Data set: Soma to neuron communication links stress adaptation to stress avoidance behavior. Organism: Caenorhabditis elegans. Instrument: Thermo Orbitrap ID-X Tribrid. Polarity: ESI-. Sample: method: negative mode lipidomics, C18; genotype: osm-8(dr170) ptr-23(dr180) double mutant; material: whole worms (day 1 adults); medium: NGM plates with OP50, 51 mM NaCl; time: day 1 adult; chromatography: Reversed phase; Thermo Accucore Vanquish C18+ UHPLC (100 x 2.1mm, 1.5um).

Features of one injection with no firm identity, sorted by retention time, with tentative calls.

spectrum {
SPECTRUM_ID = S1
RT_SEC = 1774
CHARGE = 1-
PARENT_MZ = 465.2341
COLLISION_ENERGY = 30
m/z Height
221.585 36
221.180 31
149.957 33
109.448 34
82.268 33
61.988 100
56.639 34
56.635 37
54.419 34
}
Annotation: Tentative composition C21H37O11-. This ion alone may not settle the call. Some main peaks are unassigned, so the spectrum may be mixed.

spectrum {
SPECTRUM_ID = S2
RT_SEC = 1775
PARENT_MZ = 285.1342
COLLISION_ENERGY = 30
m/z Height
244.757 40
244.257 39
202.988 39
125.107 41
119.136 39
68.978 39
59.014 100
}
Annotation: Tentative composition C14H21O6-. This scan alone may not settle the call. The spectrum may be mixed.

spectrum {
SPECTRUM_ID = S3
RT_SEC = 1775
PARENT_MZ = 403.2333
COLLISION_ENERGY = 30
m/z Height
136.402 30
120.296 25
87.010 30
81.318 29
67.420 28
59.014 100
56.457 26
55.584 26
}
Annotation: The ion is C20H35O8-. Some main peaks are unassigned, so the spectrum may be mixed. The spectrum may be mixed.

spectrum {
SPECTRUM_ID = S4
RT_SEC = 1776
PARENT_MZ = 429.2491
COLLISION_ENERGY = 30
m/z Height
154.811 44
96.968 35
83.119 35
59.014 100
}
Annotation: Tentative composition C22H37O8-. Some main peaks are unassigned, so the spectrum may be mixed. The spectrum may be mixed.

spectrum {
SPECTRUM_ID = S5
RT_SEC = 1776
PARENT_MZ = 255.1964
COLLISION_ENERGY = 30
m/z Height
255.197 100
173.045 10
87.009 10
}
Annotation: Tentative composition C15H27O3-. (p = 0.59) The spectrum may be mixed.
Annotated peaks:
  255.197 C15H27O3- (precursor)
  87.009 C3H3O3- (loss of C12H24)

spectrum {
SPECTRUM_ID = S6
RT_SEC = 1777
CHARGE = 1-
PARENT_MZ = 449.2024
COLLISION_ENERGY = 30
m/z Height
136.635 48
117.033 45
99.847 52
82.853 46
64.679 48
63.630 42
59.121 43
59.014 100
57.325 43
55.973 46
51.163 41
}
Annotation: Tentative composition C20H33O11-. This ion alone may not settle the call. Some main peaks are unassigned, so the spectrum may be mixed. The spectrum may be mixed.

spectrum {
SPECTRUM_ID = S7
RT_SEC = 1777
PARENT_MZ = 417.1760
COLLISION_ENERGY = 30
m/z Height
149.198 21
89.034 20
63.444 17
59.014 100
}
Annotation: Tentative composition C19H29O10-. (p = 0.85) The spectrum may be mixed.
Annotated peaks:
  59.014 C2H3O2-

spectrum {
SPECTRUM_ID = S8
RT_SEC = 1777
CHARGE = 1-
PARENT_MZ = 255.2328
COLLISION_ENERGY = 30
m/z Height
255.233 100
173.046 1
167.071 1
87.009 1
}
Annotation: Tentative composition C16H31O2-. This scan alone may not settle the call.

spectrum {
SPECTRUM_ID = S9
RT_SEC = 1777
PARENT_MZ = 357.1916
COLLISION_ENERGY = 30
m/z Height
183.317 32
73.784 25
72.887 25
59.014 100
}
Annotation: The ion is C18H29O7-. This scan alone may not settle the call. (p = 0.97) The spectrum may be mixed.
Annotated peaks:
  59.014 C2H3O2-

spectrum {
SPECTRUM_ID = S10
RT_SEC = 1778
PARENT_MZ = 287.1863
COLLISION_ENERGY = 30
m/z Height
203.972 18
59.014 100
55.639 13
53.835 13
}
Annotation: Tentative composition C15H27O5-. (p = 0.68) The spectrum may be mixed.
Annotated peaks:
  59.014 C2H3O2-

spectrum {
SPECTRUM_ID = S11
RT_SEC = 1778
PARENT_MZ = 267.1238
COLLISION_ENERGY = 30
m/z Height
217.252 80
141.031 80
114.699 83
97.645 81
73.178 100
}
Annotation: Tentative composition C14H19O5-. This ion alone may not settle the call. The spectrum may be mixed.

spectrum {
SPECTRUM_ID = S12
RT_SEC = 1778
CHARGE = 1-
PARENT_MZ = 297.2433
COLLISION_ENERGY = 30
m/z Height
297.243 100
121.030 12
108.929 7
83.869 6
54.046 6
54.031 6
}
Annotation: Tentative composition C18H33O3-. The spectrum may be mixed.

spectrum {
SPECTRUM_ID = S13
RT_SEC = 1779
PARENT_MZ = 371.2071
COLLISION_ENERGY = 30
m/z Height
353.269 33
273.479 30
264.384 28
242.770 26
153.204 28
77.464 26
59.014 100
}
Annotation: The ion is C19H31O7-. Some main peaks are unassigned, so the spectrum may be mixed. The spectrum may be mixed.

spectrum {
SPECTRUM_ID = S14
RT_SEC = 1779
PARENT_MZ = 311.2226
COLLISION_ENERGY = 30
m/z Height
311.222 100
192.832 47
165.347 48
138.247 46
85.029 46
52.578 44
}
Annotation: Tentative composition C18H31O4-. This ion alone may not settle the call. Some main peaks are unassigned, so the spectrum may be mixed. The spectrum may be mixed.

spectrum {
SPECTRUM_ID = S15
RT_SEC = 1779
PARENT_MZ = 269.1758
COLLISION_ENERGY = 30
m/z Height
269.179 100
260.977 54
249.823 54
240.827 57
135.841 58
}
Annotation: Tentative composition C15H25O4-. This scan alone may not settle the call. The spectrum may be mixed.

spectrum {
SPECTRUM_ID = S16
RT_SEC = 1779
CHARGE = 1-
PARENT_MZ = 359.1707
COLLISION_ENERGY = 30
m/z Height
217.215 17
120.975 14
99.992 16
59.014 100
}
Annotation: Tentative composition C17H27O8-. (p = 0.85).
Annotated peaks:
  59.014 C2H3O2-

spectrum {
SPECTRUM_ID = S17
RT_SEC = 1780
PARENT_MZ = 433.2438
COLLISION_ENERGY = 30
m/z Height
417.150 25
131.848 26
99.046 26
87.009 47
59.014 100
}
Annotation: Tentative composition C21H37O9-. (p = 0.72) The spectrum may be mixed.
Annotated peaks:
  99.046 C5H7O2-
  87.009 C3H3O3-
  59.014 C2H3O2-

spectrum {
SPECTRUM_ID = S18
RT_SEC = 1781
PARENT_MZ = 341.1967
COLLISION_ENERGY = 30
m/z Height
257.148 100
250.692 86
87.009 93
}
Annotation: The ion is C18H29O6-. This scan alone may not settle the call. Some main peaks are unassigned, so the spectrum may be mixed. The spectrum may be mixed.

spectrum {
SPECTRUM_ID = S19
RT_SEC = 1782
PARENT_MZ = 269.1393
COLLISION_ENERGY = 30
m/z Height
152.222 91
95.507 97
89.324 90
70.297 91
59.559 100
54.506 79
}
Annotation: Tentative composition C14H21O5-. This scan alone may not settle the call. The spectrum may be mixed.

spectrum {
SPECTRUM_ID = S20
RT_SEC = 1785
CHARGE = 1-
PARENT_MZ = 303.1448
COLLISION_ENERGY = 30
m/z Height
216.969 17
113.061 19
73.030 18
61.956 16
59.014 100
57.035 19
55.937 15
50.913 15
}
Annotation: Tentative composition C14H23O7-. (p = 0.57) The spectrum may be mixed.
Annotated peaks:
  113.061 C6H9O2- (loss of C8H14O5)
  73.030 C3H5O2-
  59.014 C2H3O2-
  57.035 C3H5O-

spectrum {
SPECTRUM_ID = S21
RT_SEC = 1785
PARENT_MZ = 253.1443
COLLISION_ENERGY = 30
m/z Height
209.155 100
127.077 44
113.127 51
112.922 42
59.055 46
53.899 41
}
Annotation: The ion is C14H21O4-. The spectrum may be mixed.

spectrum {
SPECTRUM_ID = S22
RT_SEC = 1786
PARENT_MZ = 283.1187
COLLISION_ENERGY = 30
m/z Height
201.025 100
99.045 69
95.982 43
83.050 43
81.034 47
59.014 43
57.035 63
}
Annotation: Tentative composition C14H19O6-. This scan alone may not settle the call. (p = 0.83) The spectrum may be mixed.
Annotated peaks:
  99.045 C5H7O2- (loss of C9H12O4)
  83.050 C5H7O-
  81.034 C5H5O-
  59.014 C2H3O2-
  57.035 C3H5O-
